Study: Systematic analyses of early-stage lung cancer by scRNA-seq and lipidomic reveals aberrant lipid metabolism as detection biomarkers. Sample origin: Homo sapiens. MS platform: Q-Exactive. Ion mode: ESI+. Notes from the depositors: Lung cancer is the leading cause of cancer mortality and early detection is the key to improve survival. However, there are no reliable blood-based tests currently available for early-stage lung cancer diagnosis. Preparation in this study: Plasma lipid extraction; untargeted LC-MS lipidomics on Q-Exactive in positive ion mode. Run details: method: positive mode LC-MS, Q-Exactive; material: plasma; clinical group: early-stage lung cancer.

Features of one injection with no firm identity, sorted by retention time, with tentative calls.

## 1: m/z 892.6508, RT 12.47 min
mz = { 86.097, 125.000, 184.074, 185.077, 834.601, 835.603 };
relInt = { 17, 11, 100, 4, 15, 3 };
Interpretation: Ion formula probably C51H91NO9P+.
Peaks:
86.097 C5H12N+
125.000 C2H6O4P+
184.074 C5H15NO4P+
834.601 C48H85NO8P+

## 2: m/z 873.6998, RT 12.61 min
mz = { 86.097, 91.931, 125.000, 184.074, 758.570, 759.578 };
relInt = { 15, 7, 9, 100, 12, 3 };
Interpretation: Ion C49H98N2O8P+, likely [M+NH4]+ of C49H94NO8P; structure open. Estimated probability 0.72.
Peaks:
86.097 C5H12N+
184.074 C5H15NO4P+
758.570 C42H81NO8P+

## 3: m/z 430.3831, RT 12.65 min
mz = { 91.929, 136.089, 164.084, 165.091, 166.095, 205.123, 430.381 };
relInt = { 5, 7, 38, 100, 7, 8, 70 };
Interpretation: Ranked ion formulas (unconfirmed): C27H48N3O+, score 0.10. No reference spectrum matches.

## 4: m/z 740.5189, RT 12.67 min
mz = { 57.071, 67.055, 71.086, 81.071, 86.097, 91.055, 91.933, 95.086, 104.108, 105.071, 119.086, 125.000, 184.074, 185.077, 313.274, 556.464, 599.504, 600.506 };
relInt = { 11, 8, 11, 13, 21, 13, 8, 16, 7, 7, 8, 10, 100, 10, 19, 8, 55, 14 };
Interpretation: Ion formula probably C41H75NO8P+. A better scan would help confirm this. Estimated probability 0.71.
Peaks:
57.071 C4H9+
67.055 C5H7+
71.086 C5H11+
81.071 C6H9+
86.097 C5H12N+
91.055 C7H7+
95.086 C7H11+
104.108 C5H14NO+
105.071 C8H9+
119.086 C9H11+
125.000 C2H6O4P+
184.074 C5H15NO4P+
313.274 C19H37O3+
599.504 C39H67O4+

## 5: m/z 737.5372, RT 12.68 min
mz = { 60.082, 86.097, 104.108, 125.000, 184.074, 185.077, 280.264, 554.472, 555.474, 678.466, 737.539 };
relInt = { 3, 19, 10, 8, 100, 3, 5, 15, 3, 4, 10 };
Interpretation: Small ions: 104.108 C5H14NO+, 86.097 C5H12N+. No confident formula. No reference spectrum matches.

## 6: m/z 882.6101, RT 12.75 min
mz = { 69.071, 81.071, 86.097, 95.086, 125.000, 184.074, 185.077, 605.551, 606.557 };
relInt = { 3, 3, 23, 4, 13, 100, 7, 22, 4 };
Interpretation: Ion formula probably C45H89NO13P+. A better scan would help confirm this. Estimated probability 0.79.
Peaks:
95.086 C7H11+
125.000 C2H6O4P+
184.074 C5H15NO4P+
605.551 C39H73O4+

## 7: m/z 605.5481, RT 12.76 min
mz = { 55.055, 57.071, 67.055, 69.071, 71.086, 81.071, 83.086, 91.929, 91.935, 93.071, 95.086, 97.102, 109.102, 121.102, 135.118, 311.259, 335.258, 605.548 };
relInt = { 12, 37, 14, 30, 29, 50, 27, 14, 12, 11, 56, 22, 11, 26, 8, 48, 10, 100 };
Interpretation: Small ions: 135.118 C10H15+, 109.102 C8H13+, 97.102 C7H13+, 95.086 C7H11+, 93.071 C7H9+, 83.086 C6H11+, 81.071 C6H9+, 71.086 C5H11+, 69.071 C5H9+, 67.055 C5H7+, 57.071 C4H9+, 55.055 C4H7+. Ranked ion formulas (unconfirmed): C39H73O4+, score 0.34; C34H73N2O6+, score 0.25. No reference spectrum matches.

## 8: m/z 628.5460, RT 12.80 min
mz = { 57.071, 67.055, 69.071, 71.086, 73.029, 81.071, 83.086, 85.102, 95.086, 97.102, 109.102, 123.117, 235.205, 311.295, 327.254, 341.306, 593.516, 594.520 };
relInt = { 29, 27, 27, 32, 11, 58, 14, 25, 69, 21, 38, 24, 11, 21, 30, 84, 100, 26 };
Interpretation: Ion formula probably C37H74NO6+.
Peaks:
57.071 C4H9+
67.055 C5H7+
69.071 C5H9+
71.086 C5H11+
73.029 C3H5O2+
81.071 C6H9+
83.086 C6H11+
85.102 C6H13+
95.086 C7H11+
97.102 C7H13+
109.102 C8H13+
123.117 C9H15+
235.205 C16H27O+
311.295 C20H39O2+
327.254 C19H35O4+
341.306 C21H41O3+
593.516 C37H69O5+

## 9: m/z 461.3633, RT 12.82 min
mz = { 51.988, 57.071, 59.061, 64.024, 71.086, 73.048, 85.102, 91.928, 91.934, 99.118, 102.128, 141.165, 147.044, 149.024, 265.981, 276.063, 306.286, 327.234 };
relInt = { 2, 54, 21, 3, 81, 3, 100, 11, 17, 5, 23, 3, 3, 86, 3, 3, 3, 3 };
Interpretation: [M+H]+ of C29H48O4; a weak lead is CC(C)CCCCCCCCOC(=O)c1ccccc1C(=O)OCCCCCCCC(C)C or something close to it. Estimated probability 0.51.
Structure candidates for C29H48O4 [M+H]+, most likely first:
CC(C)CCCCCCCCOC(=O)c1ccccc1C(=O)OCCCCCCCC(C)C 0.10
1-O-decyl 2-O-undecyl benzene-1,2-dicarboxylate, CCCCCCCCCCCOC(=O)c1ccccc1C(=O)OCCCCCCCCCC 0.08
CC(C)CCCCCCCCCCOC(=O)c1ccccc1C(=O)OCCCCCC(C)C 0.05
1-O-decyl 2-O-(9-methyldecyl) benzene-1,2-dicarboxylate, CCCCCCCCCCOC(=O)c1ccccc1C(=O)OCCCCCCCCC(C)C 0.04
2-O-(8-methylnonyl) 1-O-undecyl benzene-1,2-dicarboxylate, CCCCCCCCCCCOC(=O)c1ccccc1C(=O)OCCCCCCCC(C)C 0.03
not listed 0.70
Peaks:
57.071 C4H9+
71.086 C5H11+
85.102 C6H13+
99.118 C7H15+
149.024 C8H5O3+

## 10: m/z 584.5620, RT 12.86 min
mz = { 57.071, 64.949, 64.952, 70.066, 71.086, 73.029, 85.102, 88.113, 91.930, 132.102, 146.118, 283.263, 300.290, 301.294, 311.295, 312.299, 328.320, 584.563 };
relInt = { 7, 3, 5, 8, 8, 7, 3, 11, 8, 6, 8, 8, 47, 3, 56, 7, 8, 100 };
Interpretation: Ion C36H74NO4+, likely [M+H]+ of C36H73NO4; structure open. Likely class: Fatty Acyls. Estimated probability 0.80.
Peaks:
57.071 C4H9+
70.066 C4H8N+
71.086 C5H11+
73.029 C3H5O2+
85.102 C6H13+
88.113 C5H14N+
132.102 C6H14NO2+
146.118 C7H16NO2+
283.263 C18H35O2+
300.290 C18H38NO2+
311.295 C20H39O2+
328.320 C20H42NO2+
584.563 precursor

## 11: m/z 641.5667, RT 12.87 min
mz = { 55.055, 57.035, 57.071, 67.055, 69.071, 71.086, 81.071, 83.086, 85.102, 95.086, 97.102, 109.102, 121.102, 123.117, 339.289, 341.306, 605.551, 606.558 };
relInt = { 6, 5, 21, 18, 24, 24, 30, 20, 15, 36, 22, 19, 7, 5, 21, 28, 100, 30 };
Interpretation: Ion formula probably C39H77O6+.
Peaks:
55.055 C4H7+
57.035 C3H5O+
57.071 C4H9+
67.055 C5H7+
69.071 C5H9+
71.086 C5H11+
81.071 C6H9+
83.086 C6H11+
85.102 C6H13+
95.086 C7H11+
97.102 C7H13+
109.102 C8H13+
121.102 C9H13+
123.117 C9H15+
339.289 C21H39O3+
341.306 C21H41O3+
605.551 C39H73O4+

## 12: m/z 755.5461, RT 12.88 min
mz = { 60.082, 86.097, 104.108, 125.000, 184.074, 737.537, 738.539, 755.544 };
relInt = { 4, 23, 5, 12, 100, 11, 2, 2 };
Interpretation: Losses from the precursor: H2O to 737.537. Small ions: 86.097 C5H12N+. No confident formula. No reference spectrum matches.

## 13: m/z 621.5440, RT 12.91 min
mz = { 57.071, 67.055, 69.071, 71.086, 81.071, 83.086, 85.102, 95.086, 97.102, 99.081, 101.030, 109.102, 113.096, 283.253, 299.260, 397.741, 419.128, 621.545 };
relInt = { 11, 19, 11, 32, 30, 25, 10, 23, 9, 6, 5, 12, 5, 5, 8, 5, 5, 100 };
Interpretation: Ion formula probably C39H73O5+.
Peaks:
57.071 C4H9+
67.055 C5H7+
69.071 C5H9+
71.086 C5H11+
81.071 C6H9+
83.086 C6H11+
85.102 C6H13+
95.086 C7H11+
97.102 C7H13+
99.081 C6H11O+
109.102 C8H13+
113.096 C7H13O+
299.260 C18H35O3+
621.545 precursor

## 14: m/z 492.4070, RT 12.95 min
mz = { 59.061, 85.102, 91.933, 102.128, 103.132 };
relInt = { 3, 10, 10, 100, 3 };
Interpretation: Ion formula probably C30H54NO4+. Estimated probability 0.81.
Peaks:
85.102 C6H13+

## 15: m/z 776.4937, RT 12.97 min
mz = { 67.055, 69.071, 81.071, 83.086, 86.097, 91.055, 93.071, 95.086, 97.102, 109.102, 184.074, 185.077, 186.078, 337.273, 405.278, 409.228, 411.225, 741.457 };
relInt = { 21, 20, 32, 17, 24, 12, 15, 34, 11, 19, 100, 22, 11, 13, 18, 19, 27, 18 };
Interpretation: Losses from the precursor: H2O + NH3 to 741.457. Small ions: 109.102 C8H13+, 97.102 C7H13+, 95.086 C7H11+, 93.071 C7H9+, 91.055 C7H7+, 86.097 C5H12N+, 83.086 C6H11+, 81.071 C6H9+, 69.071 C5H9+, 67.055 C5H7+. No confident formula. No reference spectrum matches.
